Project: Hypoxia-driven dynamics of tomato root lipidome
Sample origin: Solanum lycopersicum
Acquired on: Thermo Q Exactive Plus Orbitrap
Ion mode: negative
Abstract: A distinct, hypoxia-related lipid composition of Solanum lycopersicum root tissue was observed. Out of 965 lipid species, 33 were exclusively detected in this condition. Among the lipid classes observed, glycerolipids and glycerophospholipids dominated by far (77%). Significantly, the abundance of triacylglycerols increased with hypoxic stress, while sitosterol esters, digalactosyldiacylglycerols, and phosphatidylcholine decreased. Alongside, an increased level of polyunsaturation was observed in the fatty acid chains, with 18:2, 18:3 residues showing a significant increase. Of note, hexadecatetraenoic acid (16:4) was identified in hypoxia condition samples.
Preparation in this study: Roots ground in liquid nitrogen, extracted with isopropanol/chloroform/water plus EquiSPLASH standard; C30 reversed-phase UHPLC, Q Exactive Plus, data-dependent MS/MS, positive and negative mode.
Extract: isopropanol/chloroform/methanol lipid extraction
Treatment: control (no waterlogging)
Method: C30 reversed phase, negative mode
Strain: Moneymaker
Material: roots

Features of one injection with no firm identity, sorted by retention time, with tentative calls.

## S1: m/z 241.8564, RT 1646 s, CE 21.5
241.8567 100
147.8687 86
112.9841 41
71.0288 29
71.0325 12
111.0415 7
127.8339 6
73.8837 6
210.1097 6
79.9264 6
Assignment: Reads as inorganic or metal-containing ion.

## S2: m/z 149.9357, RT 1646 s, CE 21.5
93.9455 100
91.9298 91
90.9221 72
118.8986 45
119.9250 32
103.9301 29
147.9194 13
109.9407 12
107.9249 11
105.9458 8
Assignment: Reads as inorganic or metal-containing ion.

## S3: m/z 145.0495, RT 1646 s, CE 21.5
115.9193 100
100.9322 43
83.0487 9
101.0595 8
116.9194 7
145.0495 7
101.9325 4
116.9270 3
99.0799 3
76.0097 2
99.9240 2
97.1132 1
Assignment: Reads as inorganic or metal-containing ion. The spectrum may be mixed.
